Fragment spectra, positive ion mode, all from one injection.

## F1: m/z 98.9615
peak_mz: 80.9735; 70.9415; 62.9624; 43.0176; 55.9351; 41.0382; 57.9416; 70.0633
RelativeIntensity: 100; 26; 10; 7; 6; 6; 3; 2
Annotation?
Reads as inorganic or metal-containing ion.

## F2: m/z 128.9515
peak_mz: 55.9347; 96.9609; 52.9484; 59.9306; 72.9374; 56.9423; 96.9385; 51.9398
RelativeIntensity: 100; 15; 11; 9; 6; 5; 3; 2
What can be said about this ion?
Reads as inorganic or metal-containing ion.

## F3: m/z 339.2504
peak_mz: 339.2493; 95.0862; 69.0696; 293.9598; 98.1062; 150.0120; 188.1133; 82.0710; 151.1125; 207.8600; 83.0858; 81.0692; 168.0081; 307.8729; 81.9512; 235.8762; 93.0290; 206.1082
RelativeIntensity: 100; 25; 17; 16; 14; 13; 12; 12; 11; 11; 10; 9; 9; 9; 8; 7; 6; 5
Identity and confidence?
Small ions: 95.0862 C7H11+, 83.0858 C6H11+, 81.0692 C6H9+, 69.0696 C5H9+.

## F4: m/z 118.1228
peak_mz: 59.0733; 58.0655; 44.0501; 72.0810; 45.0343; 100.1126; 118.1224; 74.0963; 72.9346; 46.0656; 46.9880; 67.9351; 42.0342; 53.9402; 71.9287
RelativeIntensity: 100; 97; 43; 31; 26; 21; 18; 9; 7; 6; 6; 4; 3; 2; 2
ion: -; C3H8N+; C2H6N+; C4H10N+; C2H5O+; C6H14N+; C6H16NO+ (precursor); C4H12N+; -; C2H8N+; -; -; -; -; -
Best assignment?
[M+H]+ of C6H15NO, probably N,N-Diethylethanolamine, CCN(CC)CCO. Likely class: Organonitrogen compounds.
Possible structures for C6H15NO [M+H]+ (probability): N,N-Diethylethanolamine, CCN(CC)CCO (80%); something else (20%)

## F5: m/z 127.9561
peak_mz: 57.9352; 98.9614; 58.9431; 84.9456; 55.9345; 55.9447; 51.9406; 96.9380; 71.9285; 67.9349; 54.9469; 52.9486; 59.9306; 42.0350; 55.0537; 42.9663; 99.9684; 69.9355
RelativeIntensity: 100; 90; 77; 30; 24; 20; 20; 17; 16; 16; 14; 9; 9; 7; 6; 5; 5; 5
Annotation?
Reads as inorganic or metal-containing ion.

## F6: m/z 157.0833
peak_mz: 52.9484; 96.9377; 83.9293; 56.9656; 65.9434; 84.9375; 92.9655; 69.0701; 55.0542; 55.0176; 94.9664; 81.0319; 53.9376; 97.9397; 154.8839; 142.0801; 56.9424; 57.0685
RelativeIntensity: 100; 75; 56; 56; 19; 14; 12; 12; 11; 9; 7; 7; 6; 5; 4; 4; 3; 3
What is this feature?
Reads as inorganic or metal-containing ion.

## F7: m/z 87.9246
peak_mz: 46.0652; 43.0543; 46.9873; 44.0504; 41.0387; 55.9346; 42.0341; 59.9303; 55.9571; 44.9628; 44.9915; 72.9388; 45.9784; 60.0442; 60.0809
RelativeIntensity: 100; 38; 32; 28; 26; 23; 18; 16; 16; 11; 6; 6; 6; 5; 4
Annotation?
Neutral losses: CO to 59.9303.

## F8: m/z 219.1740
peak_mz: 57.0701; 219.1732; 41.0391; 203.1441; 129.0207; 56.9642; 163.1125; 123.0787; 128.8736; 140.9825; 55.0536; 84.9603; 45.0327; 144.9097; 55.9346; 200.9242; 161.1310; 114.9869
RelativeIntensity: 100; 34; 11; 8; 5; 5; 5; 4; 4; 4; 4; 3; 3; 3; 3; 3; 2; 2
ion: C4H9+; C15H23O+ (precursor); C3H5+; -; -; -; -; -; -; -; -; -; -; -; -; -; -; -
Which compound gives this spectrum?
Tentative composition C15H23O+. The call may need more than this one scan.
Possible structures for C15H22O [M+H]+ (probability): 3,5-Di-tert-butylbenzaldehyde, CC(C)(C)c1cc(C=O)cc(C(C)(C)C)c1 (36%); something else (64%)

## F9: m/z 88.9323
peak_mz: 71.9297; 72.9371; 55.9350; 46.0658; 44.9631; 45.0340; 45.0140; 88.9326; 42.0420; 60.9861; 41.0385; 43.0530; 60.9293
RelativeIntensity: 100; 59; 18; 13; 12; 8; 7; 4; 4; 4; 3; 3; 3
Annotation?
Reads as inorganic or metal-containing ion.

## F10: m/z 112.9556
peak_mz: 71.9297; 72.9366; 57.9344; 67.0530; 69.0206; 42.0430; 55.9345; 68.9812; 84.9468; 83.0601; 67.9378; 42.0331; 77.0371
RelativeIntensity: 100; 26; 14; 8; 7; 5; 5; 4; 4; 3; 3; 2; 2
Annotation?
Reads as inorganic or metal-containing ion.

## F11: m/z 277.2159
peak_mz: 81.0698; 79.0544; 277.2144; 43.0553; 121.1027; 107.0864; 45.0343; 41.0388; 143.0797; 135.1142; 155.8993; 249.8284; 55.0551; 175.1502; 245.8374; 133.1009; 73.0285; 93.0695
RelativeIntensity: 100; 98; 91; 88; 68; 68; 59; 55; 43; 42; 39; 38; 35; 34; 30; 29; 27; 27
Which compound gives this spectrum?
Composition C18H29O2+; not identified further.

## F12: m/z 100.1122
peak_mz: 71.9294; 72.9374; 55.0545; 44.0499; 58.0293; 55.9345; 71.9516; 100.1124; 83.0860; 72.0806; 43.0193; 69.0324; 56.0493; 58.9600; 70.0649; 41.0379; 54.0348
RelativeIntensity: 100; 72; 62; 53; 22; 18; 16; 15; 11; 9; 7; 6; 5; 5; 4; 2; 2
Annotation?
Ion C6H14N+, likely [M+H]+ of C6H13N; structure open. Much of the strong signal is not assigned to this ion.

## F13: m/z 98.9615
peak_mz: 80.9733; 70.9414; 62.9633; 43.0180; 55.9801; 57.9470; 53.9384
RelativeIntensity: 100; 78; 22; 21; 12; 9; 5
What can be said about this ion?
Reads as inorganic or metal-containing ion.

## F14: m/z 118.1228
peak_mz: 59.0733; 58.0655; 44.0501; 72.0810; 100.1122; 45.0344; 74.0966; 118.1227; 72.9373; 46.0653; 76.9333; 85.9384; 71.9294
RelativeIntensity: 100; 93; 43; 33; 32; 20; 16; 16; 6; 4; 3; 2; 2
ion: -; C3H8N+; C2H6N+; C4H10N+; C6H14N+; C2H5O+; C4H12N+; C6H16NO+ (precursor); -; C2H8N+; -; -; -
Identity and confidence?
[M+H]+ of C6H15NO, probably N,N-Diethylethanolamine, CCN(CC)CCO. Likely class: Organonitrogen compounds.
Possible structures for C6H15NO [M+H]+ (probability): N,N-Diethylethanolamine, CCN(CC)CCO (80%); something else (20%)

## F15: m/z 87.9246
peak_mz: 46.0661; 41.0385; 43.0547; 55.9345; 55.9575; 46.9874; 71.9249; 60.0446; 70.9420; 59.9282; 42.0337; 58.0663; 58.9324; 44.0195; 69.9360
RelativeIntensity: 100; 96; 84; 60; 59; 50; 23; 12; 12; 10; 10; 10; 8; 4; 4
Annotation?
Unassigned.

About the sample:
Sample origin: Homo sapiens
Mass spectrometer: 6545 Q-TOF LC/MS
Title: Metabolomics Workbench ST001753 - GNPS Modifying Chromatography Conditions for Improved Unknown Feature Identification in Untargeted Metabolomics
